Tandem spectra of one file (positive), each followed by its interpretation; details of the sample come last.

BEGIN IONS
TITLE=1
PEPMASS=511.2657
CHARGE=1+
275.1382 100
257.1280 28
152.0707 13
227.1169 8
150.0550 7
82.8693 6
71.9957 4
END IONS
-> Low-mass fragments fit 152.0707 C8H10NO2+. Candidate ion formulas, none certain: C25H39N2O9+, score 0.12. Observed at 5.9 min.

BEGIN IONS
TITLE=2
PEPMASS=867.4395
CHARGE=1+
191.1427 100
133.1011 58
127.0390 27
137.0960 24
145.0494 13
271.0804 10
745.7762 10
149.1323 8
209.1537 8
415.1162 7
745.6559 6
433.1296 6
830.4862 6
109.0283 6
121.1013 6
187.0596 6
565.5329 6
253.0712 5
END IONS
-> Best ion formula, uncertain: C42H68NaO17+. A better scan would help confirm this. (p = 0.65). Observed at 6.0 min.
Annotated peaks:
271.0804 C12H15O7+
253.0712 C12H13O6+
209.1537 C13H21O2+
191.1427 C13H19O+
187.0596 C8H11O5+
149.1323 C11H17+
137.0960 C9H13O+
133.1011 C10H13+
121.1013 C9H13+
109.0283 C6H5O2+

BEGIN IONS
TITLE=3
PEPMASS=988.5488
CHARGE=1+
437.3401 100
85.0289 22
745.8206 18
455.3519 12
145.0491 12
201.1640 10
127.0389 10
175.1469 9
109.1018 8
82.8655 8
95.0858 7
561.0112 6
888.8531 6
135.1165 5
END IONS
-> Best ion formula, uncertain: C49H82NO19+. (p = 0.55). Observed at 6.2 min.
Annotated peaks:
455.3519 C30H47O3+
437.3401 C30H45O2+
201.1640 C15H21+
135.1165 C10H15+
109.1018 C8H13+
95.0858 C7H11+
85.0289 C4H5O2+
Ranked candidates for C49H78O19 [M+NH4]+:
10% CC(=O)OC1COC(OC2CCC3(C)C(CCC4(C)C3CC=C3C5CC(C)(C)CCC5(C(=O)OC5OC(COC6OC(CO)C(O)C(O)C6O)C(O)C(O)C5O)CCC34C)C2(C)CO)C(O)C1O
6% CC(=O)OC1C(OC(=O)C23CCC(C)(C)CC2C2=CCC4C5(C)CCC(OC6OCC(O)C(O)C6O)C(C)(CO)C5CCC4(C)C2(C)CC3)OC(COC2OC(CO)C(O)C(O)C2O)C(O)C1O
84% not listed

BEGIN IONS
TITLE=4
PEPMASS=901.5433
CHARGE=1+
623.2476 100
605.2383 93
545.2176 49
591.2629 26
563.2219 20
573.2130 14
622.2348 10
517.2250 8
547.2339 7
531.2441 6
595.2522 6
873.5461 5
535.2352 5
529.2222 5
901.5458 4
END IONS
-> Best ion formula, uncertain: C55H73N4O7+. (p = 0.64). Observed at 7.8 min.
Annotated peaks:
901.5458 C55H73N4O7+ (precursor)
623.2476 C35H35N4O7+
605.2383 C35H33N4O6+
595.2522 C34H35N4O6+
591.2629 C37H37NO6+•
573.2130 C34H29N4O5+
547.2339 C33H31N4O4+
545.2176 C33H29N4O4+
535.2352 C32H31N4O4+
Ranked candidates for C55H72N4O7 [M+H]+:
43% C=Cc1c(C)c2cc3nc(c4c5[nH]c(cc6nc(cc1[nH]2)C(C=O)=C6CC)c(C)c5C(=O)C4(O)C(=O)OC)C(CCC(=O)OCC=C(C)CCCC(C)CCCC(C)CCCC(C)C)C3C
57% not listed

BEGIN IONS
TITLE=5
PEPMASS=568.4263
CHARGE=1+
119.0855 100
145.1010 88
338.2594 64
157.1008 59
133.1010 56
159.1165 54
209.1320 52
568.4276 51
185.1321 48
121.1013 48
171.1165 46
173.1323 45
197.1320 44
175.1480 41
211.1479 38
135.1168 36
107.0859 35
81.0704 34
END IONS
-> Low-mass fragments fit 173.1323 C13H17+, 171.1165 C13H15+, 159.1165 C12H15+, 157.1008 C12H13+, 145.1010 C11H13+, 135.1168 C10H15+, 133.1010 C10H13+, 121.1013 C9H13+, 119.0855 C9H11+, 107.0859 C8H11+, 81.0704 C6H9+. Candidate ion formulas, none certain: C38H54N3O+, score 0.29. Observed at 8.0 min.

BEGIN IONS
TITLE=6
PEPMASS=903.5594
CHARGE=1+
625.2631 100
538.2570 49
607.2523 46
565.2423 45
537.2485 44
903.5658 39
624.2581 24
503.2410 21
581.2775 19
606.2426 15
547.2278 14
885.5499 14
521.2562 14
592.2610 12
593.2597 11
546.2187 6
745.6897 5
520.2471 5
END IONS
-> Tentatively C=Cc1c(C)c2cc3nc(c4c5nc(cc6[nH]c(cc1[nH]2)c(C)c6CC)C(C)=C5C(=O)OC4(O)C(=O)OC)C(CCC(=O)OCC=C(C)CCCC(C)CCCC(C)CCCC(C)C)C3C or a related isomer (C55H74N4O7, [M+H]+). (p = 0.62). Observed at 8.0 min.
Annotated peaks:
903.5658 C55H75N4O7+ (precursor)
885.5499 C55H73N4O6+ loss of H2O
625.2631 C35H37N4O7+
624.2581 C35H36N4O7+•
607.2523 C35H35N4O6+
581.2775 C34H37N4O5+
565.2423 C33H33N4O5+
537.2485 C32H33N4O4+
520.2471 C34H34NO4+
Ranked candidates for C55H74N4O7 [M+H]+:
62% C=Cc1c(C)c2cc3nc(c4c5nc(cc6[nH]c(cc1[nH]2)c(C)c6CC)C(C)=C5C(=O)OC4(O)C(=O)OC)C(CCC(=O)OCC=C(C)CCCC(C)CCCC(C)CCCC(C)C)C3C
38% not listed

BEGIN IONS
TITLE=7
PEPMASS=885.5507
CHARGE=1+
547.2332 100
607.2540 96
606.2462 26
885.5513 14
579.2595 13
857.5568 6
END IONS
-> Tentatively Pheophytin-b, C=Cc1c(C)c2cc3nc(c4c5[nH]c(cc6nc(cc1[nH]2)C(C=O)=C6CC)c(C)c5C(=O)C4C(=O)OC)C(CCC(=O)OCC=C(C)CCCC(C)CCCC(C)CCCC(C)C)C3C or a related isomer (C55H72N4O6, [M+H]+). (p = 0.67). Observed at 8.0 min.
Annotated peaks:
885.5513 C55H73N4O6+ (precursor)
857.5568 C54H73N4O5+ loss of CO
607.2540 C35H35N4O6+
606.2462 C35H34N4O6+•
579.2595 C34H35N4O5+
547.2332 C33H31N4O4+
Ranked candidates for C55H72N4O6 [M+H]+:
67% Pheophytin-b, C=Cc1c(C)c2cc3nc(c4c5[nH]c(cc6nc(cc1[nH]2)C(C=O)=C6CC)c(C)c5C(=O)C4C(=O)OC)C(CCC(=O)OCC=C(C)CCCC(C)CCCC(C)CCCC(C)C)C3C
33% not listed

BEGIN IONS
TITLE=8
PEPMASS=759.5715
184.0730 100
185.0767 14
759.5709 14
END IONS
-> Lipid PC 34:2 (C42H80NO8P, [M+H]+); chains and positions are not fixed. The selected precursor is its M+1 isotope peak. (p = 0.92). Observed at 8.0 min.

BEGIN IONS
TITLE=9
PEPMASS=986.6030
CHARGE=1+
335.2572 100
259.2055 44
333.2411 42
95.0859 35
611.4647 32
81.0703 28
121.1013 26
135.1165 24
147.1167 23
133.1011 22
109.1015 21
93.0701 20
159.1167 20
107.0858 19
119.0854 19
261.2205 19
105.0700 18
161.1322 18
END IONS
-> Low-mass fragments fit 161.1322 C12H17+, 159.1167 C12H15+, 147.1167 C11H15+, 135.1165 C10H15+, 133.1011 C10H13+, 121.1013 C9H13+, 119.0854 C9H11+, 109.1015 C8H13+, 107.0858 C8H11+, 105.0700 C8H9+, 95.0859 C7H11+, 93.0701 C7H9+, 81.0703 C6H9+. Observed at 8.1 min.

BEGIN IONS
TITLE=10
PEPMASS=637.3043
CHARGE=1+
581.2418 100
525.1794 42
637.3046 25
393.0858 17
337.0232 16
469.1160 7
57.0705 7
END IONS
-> Best ion formula, uncertain: C37H41N4O6+. A better scan would help confirm this. (p = 0.68). Observed at 8.2 min.
Annotated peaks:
637.3046 C37H41N4O6+ (precursor)
581.2418 C33H33N4O6+ loss of C4H8
469.1160 C25H17N4O6+
393.0858 C24H13N2O4+
57.0705 C4H9+
Ranked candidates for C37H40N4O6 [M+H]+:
16% C=Cc1c(C)c2cc3nc(c(CC(=O)OC)c4nc(cc5[nH]c(cc1[nH]2)c(C)c5CC)C(C)=C4C(=O)OC)C(=CCC(=O)OC)C3C
84% not listed

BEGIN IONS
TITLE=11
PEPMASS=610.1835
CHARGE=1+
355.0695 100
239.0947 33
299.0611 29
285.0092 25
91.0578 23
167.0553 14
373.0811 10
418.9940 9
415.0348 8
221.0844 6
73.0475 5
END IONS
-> Reads as siloxane background ion. (p = 0.95). Observed at 8.3 min.

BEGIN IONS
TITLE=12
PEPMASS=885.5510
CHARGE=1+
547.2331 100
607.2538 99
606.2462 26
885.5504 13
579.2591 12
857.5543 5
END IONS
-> Tentatively Pheophytin-b, C=Cc1c(C)c2cc3nc(c4c5[nH]c(cc6nc(cc1[nH]2)C(C=O)=C6CC)c(C)c5C(=O)C4C(=O)OC)C(CCC(=O)OCC=C(C)CCCC(C)CCCC(C)CCCC(C)C)C3C or a related isomer (C55H72N4O6, [M+H]+). Class: Tetrapyrroles and derivatives. (p = 0.67). Observed at 8.4 min.
Annotated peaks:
885.5504 C55H73N4O6+ (precursor)
857.5543 C54H73N4O5+ loss of CO
607.2538 C35H35N4O6+
606.2462 C35H34N4O6+•
579.2591 C34H35N4O5+
547.2331 C33H31N4O4+
Ranked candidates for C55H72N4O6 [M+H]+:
67% Pheophytin-b, C=Cc1c(C)c2cc3nc(c4c5[nH]c(cc6nc(cc1[nH]2)C(C=O)=C6CC)c(C)c5C(=O)C4C(=O)OC)C(CCC(=O)OCC=C(C)CCCC(C)CCCC(C)CCCC(C)C)C3C
33% not listed

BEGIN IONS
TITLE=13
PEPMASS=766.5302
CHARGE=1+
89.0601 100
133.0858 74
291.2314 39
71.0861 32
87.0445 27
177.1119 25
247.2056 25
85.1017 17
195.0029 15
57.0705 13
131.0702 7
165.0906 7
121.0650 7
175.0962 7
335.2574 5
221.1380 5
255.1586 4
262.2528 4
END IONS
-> Tentatively CCCCCCCCCc1ccc(OCCOCCOCCOCCOCCOCCOCCOCCOCCOCCOCCOCCO)cc1 or a related isomer (C39H72O13, [M+NH4]+). (p = 0.53). Observed at 8.4 min.
Annotated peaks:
335.2574 C21H35O3+
291.2314 C19H31O2+
262.2528 C18H32N+
255.1586 C14H23O4+
247.2056 C17H27O+
221.1380 C10H21O5+
177.1119 C8H17O4+
175.0962 C8H15O4+
165.0906 C10H13O2+
133.0858 C6H13O3+
131.0702 C6H11O3+
121.0650 C8H9O+
89.0601 C4H9O2+
87.0445 C4H7O2+
85.1017 C6H13+
71.0861 C5H11+
57.0705 C4H9+
Ranked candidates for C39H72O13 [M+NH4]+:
34% CCCCCCCCCc1ccc(OCCOCCOCCOCCOCCOCCOCCOCCOCCOCCOCCOCCO)cc1
10% CCCCCCC(C)(C)c1ccc(OCCOCCOCCOCCOCCOCCOCCOCCOCCOCCOCCOCCO)cc1
6% CCC(C)CCC(CC)c1ccc(OCCOCCOCCOCCOCCOCCOCCOCCOCCOCCOCCOCCO)cc1
3% CCCCC(CCCC)c1ccc(OCCOCCOCCOCCOCCOCCOCCOCCOCCOCCOCCOCCO)cc1
47% not listed

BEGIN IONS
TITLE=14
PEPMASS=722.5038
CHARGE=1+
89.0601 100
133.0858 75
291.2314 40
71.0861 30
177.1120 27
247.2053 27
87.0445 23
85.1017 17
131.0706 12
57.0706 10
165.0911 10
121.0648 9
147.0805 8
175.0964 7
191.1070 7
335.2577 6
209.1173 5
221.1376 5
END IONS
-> Tentatively CCCCCCCCCc1ccc(OCCOCCOCCOCCOCCOCCOCCOCCOCCOCCOCCO)cc1 or a related isomer (C37H68O12, [M+NH4]+). (p = 0.52). Observed at 8.4 min.
Annotated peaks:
335.2577 C21H35O3+
291.2314 C19H31O2+
247.2053 C17H27O+
221.1376 C10H21O5+
209.1173 C12H17O3+
191.1070 C12H15O2+
177.1120 C8H17O4+
175.0964 C8H15O4+
165.0911 C10H13O2+
147.0805 C10H11O+
133.0858 C6H13O3+
131.0706 C6H11O3+
121.0648 C8H9O+
89.0601 C4H9O2+
87.0445 C4H7O2+
85.1017 C6H13+
71.0861 C5H11+
57.0706 C4H9+
Ranked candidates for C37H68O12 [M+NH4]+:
37% CCCCCCCCCc1ccc(OCCOCCOCCOCCOCCOCCOCCOCCOCCOCCOCCO)cc1
11% CCCCCCC(C)(C)c1ccc(OCCOCCOCCOCCOCCOCCOCCOCCOCCOCCOCCO)cc1
6% CCC(C)CCC(CC)c1ccc(OCCOCCOCCOCCOCCOCCOCCOCCOCCOCCOCCO)cc1
46% not listed

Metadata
Organism: Aechmea nudicaulis
MS platform: Orbitrap Fusion
Setting: botanical garden, adult live plants
Material: stem
Project: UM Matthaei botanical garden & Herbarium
Tags: Plant peptides
MassIVE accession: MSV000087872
